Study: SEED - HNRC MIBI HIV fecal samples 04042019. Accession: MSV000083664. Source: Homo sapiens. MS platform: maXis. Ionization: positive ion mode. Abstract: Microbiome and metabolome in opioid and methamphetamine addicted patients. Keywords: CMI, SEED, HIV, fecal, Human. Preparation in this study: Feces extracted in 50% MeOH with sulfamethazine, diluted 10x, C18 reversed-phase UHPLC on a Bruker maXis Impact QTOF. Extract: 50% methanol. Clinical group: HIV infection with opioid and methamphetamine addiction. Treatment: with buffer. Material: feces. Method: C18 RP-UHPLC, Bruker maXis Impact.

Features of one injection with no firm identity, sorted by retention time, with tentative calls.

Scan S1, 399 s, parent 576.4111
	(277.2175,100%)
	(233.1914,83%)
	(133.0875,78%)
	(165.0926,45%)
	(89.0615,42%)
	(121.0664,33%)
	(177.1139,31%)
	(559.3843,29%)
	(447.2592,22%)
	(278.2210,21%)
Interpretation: [M+NH4]+ of C30H54O9; best candidate, uncertain: Anapoe-X-114, CC(C)(C)CC(C)(C)c1ccc(OCCOCCOCCOCCOCCOCCOCCOCCO)cc1. Class: Benzene and substituted derivatives. Confidence 0.59.
Possible structures for C30H54O9 [M+NH4]+ (probability): Anapoe-X-114, CC(C)(C)CC(C)(C)c1ccc(OCCOCCOCCOCCOCCOCCOCCOCCO)cc1: 0.59; other: 0.41
Peak assignments: 89.0615 C4H9O2+; 121.0664 C8H9O+; 133.0875 C6H13O3+; 165.0926 C10H13O2+; 177.1139 C8H17O4+; 233.1914 C16H25O+; 277.2175 C18H29O2+; 447.2592 C22H39O9+; 559.3843 C30H55O9+

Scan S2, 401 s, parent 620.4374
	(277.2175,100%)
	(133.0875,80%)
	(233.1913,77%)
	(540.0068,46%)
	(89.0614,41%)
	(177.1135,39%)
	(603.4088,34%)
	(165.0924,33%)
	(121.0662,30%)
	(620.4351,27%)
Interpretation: Tentatively CCCCCCCCc1ccc(OCCOCCOCCOCCOCCOCCOCCOCCOCCO)cc1 or a related isomer (C32H58O10, [M+NH4]+). Class: Benzene and substituted derivatives. Confidence 0.52.
Possible structures for C32H58O10 [M+NH4]+ (probability): Igepal CA, CC(C)(C)CC(C)(C)c1ccc(OCCOCCOCCOCCOCCOCCOCCOCCOCCO)cc1: 0.30; CCCCCCCCc1ccc(OCCOCCOCCOCCOCCOCCOCCOCCOCCO)cc1: 0.13; CC(C)CCCCCc1ccc(OCCOCCOCCOCCOCCOCCOCCOCCOCCO)cc1: 0.04; other: 0.53
Peak assignments: 89.0614 C4H9O2+; 121.0662 C8H9O+; 133.0875 C6H13O3+; 165.0924 C10H13O2+; 177.1135 C8H17O4+; 233.1913 C16H25O+; 277.2175 C18H29O2+; 603.4088 C32H59O10+; 620.4351 C32H62NO10+ (precursor)

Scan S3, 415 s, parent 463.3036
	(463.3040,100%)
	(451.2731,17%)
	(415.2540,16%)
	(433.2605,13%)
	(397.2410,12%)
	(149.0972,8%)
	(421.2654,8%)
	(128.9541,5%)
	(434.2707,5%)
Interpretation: Tentative composition C27H43O6+. This scan alone may not settle the call. Confidence 0.70.
Peak assignments: 149.0972 C10H13O+; 397.2410 C25H33O4+; 415.2540 C25H35O5+; 421.2654 C24H37O6+; 433.2605 C25H37O6+; 463.3040 C27H43O6+ (precursor)

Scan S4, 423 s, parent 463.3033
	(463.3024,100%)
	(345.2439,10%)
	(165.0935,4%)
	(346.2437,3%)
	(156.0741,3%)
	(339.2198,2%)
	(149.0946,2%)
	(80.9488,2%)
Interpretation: Tentative composition C25H44NaO6+. Class: Prenol lipids. Confidence 0.59.
Peak assignments: 149.0946 C8H14NaO+; 165.0935 C10H13O2+; 463.3024 C25H44NaO6+ (precursor)

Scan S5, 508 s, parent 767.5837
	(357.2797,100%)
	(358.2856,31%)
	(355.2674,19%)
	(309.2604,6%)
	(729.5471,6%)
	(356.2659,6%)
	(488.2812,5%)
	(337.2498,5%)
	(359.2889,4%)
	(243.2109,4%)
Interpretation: Tentatively CC(CCC(=O)OC1CCC2(C)C(CCC3C2CC(O)C2(C)C(C(C)CCC(=O)O)CCC32)C1)C1CCC2C3CCC4CC(O)CCC4(C)C3CC(O)C12C or a related isomer (C48H78O7, [M+H]+). Class: Steroids and steroid derivatives. Confidence 0.52.
Possible structures for C48H78O7 [M+H]+ (probability): CC(CCC(=O)OC1CCC2(C)C(C1)CC(O)C1C2CCC2(C)C(C(C)CCC(=O)O)CCC12)C1CCC2C3C(O)CC4CC(O)CCC4(C)C3CCC12C: 0.12; CC(CCC(=O)OC1CCC2(C)C(CCC3C2CC(O)C2(C)C(C(C)CCC(=O)O)CCC32)C1)C1CCC2C3CCC4CC(O)CCC4(C)C3CC(O)C12C: 0.08; CC(CCC(=O)O)C1CCC2C3C(O)CC4CC(OC(=O)CCC(C)C5CCC6C7CCC8CC(O)CCC8(C)C7CC(O)C56C)CCC4(C)C3CCC12C: 0.03; CC(CCC(=O)OC1CCC2(C)C(C1)CC(O)C1C2CCC2(C)C(C(C)CCC(=O)O)CCC12)C1CCC2C3CC(O)C4CC(O)CCC4(C)C3CCC12C: 0.03; CC(CCC(=O)OC1CC2CC(O)CCC2(C)C2CCC3(C)C(C(C)CCC(=O)O)CCC3C12)C1CCC2C3C(O)CC4CC(O)CCC4(C)C3CCC12C: 0.03; other: 0.71
Peak assignments: 243.2109 C18H27+; 309.2604 C23H33+; 355.2674 C24H35O2+; 357.2797 C24H37O2+

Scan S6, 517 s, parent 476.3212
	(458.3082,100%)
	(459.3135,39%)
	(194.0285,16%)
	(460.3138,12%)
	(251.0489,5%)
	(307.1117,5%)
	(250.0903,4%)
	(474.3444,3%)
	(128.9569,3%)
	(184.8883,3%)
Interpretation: Tentative composition C28H46NO3S+. Confidence 0.53.
Peak assignments: 194.0285 C9H8NO2S+; 458.3082 C28H44NO2S+

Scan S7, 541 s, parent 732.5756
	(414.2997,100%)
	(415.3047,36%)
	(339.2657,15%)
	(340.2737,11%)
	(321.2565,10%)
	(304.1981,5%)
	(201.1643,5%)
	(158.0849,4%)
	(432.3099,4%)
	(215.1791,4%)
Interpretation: Tentative composition C44H78NO7+. This scan alone may not settle the call. Confidence 0.86.
Peak assignments: 201.1643 C15H21+

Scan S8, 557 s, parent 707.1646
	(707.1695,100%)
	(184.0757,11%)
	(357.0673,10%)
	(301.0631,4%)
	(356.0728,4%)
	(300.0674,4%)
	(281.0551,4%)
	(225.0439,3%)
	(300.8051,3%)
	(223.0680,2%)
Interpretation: Reads as siloxane background ion. This scan alone may not settle the call. Confidence 0.92.

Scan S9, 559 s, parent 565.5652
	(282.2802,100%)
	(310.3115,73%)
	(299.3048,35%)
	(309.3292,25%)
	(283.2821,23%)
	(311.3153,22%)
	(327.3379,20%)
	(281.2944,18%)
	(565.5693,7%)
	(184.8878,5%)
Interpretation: [M+H]+ of C36H72N2O2; probably N-[2-(hexadecanoylamino)ethyl]octadecanamide, CCCCCCCCCCCCCCCCCC(=O)NCCNC(=O)CCCCCCCCCCCCCCC or a near isomer. Class: Fatty Acyls. Confidence 0.73.
Possible structures for C36H72N2O2 [M+H]+ (probability): N-[2-(hexadecanoylamino)ethyl]octadecanamide, CCCCCCCCCCCCCCCCCC(=O)NCCNC(=O)CCCCCCCCCCCCCCC: 0.73; other: 0.27
Peak assignments: 282.2802 C18H36NO+; 309.3292 C20H41N2+; 310.3115 C20H40NO+; 327.3379 C20H43N2O+; 565.5693 C36H73N2O2+ (precursor)

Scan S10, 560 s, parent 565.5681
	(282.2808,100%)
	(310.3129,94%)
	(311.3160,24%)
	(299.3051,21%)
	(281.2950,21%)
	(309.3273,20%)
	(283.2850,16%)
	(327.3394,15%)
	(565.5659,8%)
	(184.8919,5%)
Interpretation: [M+H]+ of C36H72N2O2; probably N-[2-(hexadecanoylamino)ethyl]octadecanamide, CCCCCCCCCCCCCCCCCC(=O)NCCNC(=O)CCCCCCCCCCCCCCC or a near isomer. Class: Fatty Acyls. Confidence 0.73.
Possible structures for C36H72N2O2 [M+H]+ (probability): N-[2-(hexadecanoylamino)ethyl]octadecanamide, CCCCCCCCCCCCCCCCCC(=O)NCCNC(=O)CCCCCCCCCCCCCCC: 0.73; other: 0.27
Peak assignments: 281.2950 C18H37N2+; 282.2808 C18H36NO+; 299.3051 C18H39N2O+; 309.3273 C20H41N2+; 310.3129 C20H40NO+; 327.3394 C20H43N2O+; 565.5659 C36H73N2O2+ (precursor)

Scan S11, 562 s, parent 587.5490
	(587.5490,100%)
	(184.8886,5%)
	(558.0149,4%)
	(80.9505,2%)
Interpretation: Composition C36H72N2NaO2+; not identified further. Another ion of the same compound would help confirm this.

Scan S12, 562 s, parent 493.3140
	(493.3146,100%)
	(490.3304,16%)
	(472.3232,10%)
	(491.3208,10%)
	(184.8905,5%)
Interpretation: Tentative composition C26H46NaO7+. Another ion of the same compound would help confirm this.

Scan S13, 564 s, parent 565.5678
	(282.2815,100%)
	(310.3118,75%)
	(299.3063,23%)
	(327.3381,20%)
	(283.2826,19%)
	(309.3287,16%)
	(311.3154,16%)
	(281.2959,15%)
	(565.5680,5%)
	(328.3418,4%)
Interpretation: [M+H]+ of C36H72N2O2; probably N-[2-(hexadecanoylamino)ethyl]octadecanamide, CCCCCCCCCCCCCCCCCC(=O)NCCNC(=O)CCCCCCCCCCCCCCC or a near isomer. Class: Fatty Acyls. Confidence 0.73.
Possible structures for C36H72N2O2 [M+H]+ (probability): N-[2-(hexadecanoylamino)ethyl]octadecanamide, CCCCCCCCCCCCCCCCCC(=O)NCCNC(=O)CCCCCCCCCCCCCCC: 0.73; other: 0.27
Peak assignments: 281.2959 C18H37N2+; 282.2815 C18H36NO+; 299.3063 C18H39N2O+; 309.3287 C20H41N2+; 310.3118 C20H40NO+; 327.3381 C20H43N2O+; 565.5680 C36H73N2O2+ (precursor)

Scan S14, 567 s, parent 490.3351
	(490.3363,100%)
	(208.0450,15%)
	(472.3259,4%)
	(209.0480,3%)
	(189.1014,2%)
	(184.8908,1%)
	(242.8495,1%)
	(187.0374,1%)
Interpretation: Candidate ion formulas, none certain: C23H49NNaO8+ 0.40; C25H49NO6P+ 0.16. Neutral losses: H2O to 472.3259.

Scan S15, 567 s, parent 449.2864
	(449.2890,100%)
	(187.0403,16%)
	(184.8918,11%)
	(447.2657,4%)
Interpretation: Tentative composition C24H42NaO6+. Another ion of the same compound would help confirm this.

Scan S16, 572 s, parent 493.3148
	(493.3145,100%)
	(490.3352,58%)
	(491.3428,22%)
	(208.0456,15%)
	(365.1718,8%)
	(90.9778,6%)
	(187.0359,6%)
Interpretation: Composition C26H46NaO7+; not identified further. Another ion of the same compound would help confirm this.

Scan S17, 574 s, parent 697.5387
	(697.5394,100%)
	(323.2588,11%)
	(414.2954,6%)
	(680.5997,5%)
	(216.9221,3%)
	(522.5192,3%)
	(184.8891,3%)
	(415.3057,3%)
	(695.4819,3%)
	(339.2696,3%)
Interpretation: Ion C42H74NaO6+, likely [M+Na]+ of C42H74O6; structure open. Class: Steroids and steroid derivatives. This scan alone may not settle the call. Confidence 0.75.
Possible structures for C42H74O6 [M+Na]+ (probability): CCCCCCC(O)CCCCCCCCCCC(=O)OC1CCC2(C)C(CCC3C2CC(O)C2(C)C(C(C)CCC(=O)O)CCC32)C1 (in silico): 0.10; CCCCCCC(O)CCCCCCCCCCC(=O)OC1CCC2(C)C(C1)CC(O)C1C2CCC2(C)C(C(C)CCC(=O)O)CCC12 (in silico): 0.03; other: 0.87

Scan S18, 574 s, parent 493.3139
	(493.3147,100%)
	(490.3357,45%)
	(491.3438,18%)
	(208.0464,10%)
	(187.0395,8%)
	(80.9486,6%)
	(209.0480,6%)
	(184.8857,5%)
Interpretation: Tentative composition C26H46NaO7+. Another ion of the same compound would help confirm this.

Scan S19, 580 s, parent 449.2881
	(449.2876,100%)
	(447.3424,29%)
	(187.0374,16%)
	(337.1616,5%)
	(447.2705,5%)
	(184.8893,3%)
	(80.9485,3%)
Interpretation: Composition C24H42NaO6+; not identified further. Another ion of the same compound would help confirm this.

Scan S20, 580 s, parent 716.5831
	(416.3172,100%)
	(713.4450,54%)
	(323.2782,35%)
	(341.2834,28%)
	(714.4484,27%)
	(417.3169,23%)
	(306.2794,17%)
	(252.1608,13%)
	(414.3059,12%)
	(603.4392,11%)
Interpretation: Tentative composition C44H78NO6+. Confidence 0.64.
Possible structures for C44H77NO6 [M+H]+ (probability): CCCCCCC(O)CCCCCCCCCCC(=O)OC1CCC2(C)C(CCC3C2CCC2(C)C(C(C)CCC(=O)NCC(=O)O)CCC32)C1 (in silico): 0.18; other: 0.82
Peak assignments: 252.1608 C14H22NO3+; 306.2794 C20H36NO+; 323.2782 C24H35+; 341.2834 C24H37O+; 414.3059 C26H40NO3+; 416.3172 C26H42NO3+

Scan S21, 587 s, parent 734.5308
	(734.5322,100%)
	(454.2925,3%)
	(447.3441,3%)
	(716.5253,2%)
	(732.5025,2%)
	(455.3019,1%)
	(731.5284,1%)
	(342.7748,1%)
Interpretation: Ion C44H73NNaO6+, likely [M+Na]+ of C44H73NO6; structure open. This scan alone may not settle the call. Confidence 0.81.
Possible structures for C44H73NO6 [M+Na]+ (probability): CCCCCC=CCC=CCCCCCCCC(=O)OC1CCC2(C)C(CCC3C2CC(O)C2(C)C(C(C)CCC(=O)NCC(=O)O)CCC32)C1: 0.35; CCCCCC=CCC=CCCCCCCCC(=O)OC1CCC2(C)C(C1)CC(O)C1C2CCC2(C)C(C(C)CCC(=O)NCC(=O)O)CCC12 (in silico): 0.05; other: 0.60
Peak assignments: 447.3441 C26H48NaO4+; 454.2925 C26H41NNaO4+; 716.5253 C44H71NNaO5+; 734.5322 C44H73NNaO6+ (precursor)

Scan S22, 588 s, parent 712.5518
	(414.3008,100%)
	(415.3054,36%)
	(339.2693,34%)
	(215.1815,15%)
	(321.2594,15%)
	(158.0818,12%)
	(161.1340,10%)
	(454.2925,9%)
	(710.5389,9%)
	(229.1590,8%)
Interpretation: Tentatively CCCCCC=CCC=CCCCCCCCC(=O)OC1CCC2(C)C(CCC3C2CC(O)C2(C)C(C(C)CCC(=O)NCC(=O)O)CCC32)C1 or a related isomer (C44H73NO6, [M+H]+). Class: Steroids and steroid derivatives. Confidence 0.58.
Possible structures for C44H73NO6 [M+H]+ (probability): CCCCCC=CCC=CCCCCCCCC(=O)OC1CCC2(C)C(CCC3C2CC(O)C2(C)C(C(C)CCC(=O)NCC(=O)O)CCC32)C1: 0.58; other: 0.42
Peak assignments: 158.0818 C7H12NO3+; 161.1340 C12H17+; 215.1815 C16H23+; 229.1590 C16H21O+; 321.2594 C24H33+; 339.2693 C24H35O+

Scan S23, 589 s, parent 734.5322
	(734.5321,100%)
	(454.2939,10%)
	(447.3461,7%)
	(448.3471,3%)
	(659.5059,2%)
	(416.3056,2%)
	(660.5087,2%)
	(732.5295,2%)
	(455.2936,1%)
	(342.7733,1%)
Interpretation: Ion C44H73NNaO6+, likely [M+Na]+ of C44H73NO6; structure open. Class: Steroids and steroid derivatives. This scan alone may not settle the call. Confidence 0.82.
Possible structures for C44H73NO6 [M+Na]+ (probability): CCCCCC=CCC=CCCCCCCCC(=O)OC1CCC2(C)C(CCC3C2CC(O)C2(C)C(C(C)CCC(=O)NCC(=O)O)CCC32)C1: 0.39; CCCCCC=CCC=CCCCCCCCC(=O)OC1CCC2(C)C(C1)CC(O)C1C2CCC2(C)C(C(C)CCC(=O)NCC(=O)O)CCC12 (in silico): 0.05; other: 0.56
Peak assignments: 416.3056 C22H42NO6+; 454.2939 C26H41NNaO4+; 659.5059 C42H68NaO4+; 660.5087 C43H66NO4+

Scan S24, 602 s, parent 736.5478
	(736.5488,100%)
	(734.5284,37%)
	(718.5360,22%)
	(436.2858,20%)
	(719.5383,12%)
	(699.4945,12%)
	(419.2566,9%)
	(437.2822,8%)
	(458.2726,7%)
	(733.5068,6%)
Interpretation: Tentative composition C44H75NNaO6+. This scan alone may not settle the call.

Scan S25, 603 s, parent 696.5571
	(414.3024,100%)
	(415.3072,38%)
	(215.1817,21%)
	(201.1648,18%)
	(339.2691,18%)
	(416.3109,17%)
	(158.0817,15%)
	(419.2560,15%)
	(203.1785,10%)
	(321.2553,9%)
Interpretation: Tentative composition C44H74NO5+. Confidence 0.54.
Peak assignments: 158.0817 C7H12NO3+; 201.1648 C15H21+; 215.1817 C16H23+; 339.2691 C24H35O+; 414.3024 C26H40NO3+

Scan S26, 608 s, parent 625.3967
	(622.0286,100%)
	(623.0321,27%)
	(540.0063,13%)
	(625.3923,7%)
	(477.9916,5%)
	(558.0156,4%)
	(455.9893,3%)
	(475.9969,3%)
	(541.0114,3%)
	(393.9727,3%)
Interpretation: Tentative composition C34H57O10+. This spectrum alone may not be enough to confirm it. Much of the strong signal is not assigned to this ion.

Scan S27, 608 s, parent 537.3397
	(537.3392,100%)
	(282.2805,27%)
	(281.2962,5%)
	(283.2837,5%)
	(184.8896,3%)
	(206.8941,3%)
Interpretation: Tentative composition C28H50NaO8+. Another ion of the same compound would help confirm this.

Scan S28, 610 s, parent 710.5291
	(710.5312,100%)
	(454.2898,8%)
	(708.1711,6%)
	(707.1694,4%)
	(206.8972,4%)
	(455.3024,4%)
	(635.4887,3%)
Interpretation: Tentative composition C42H73NNaO6+. Another ion of the same compound would help confirm this.

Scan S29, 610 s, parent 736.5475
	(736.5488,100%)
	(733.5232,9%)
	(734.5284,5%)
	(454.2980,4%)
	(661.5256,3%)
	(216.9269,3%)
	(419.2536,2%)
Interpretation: Ion C44H75NNaO6+, likely [M+Na]+ of C44H75NO6; structure open.

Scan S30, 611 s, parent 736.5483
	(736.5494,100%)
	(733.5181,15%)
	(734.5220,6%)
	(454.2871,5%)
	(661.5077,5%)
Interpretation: Tentative composition C44H75NNaO6+. This scan alone may not settle the call.
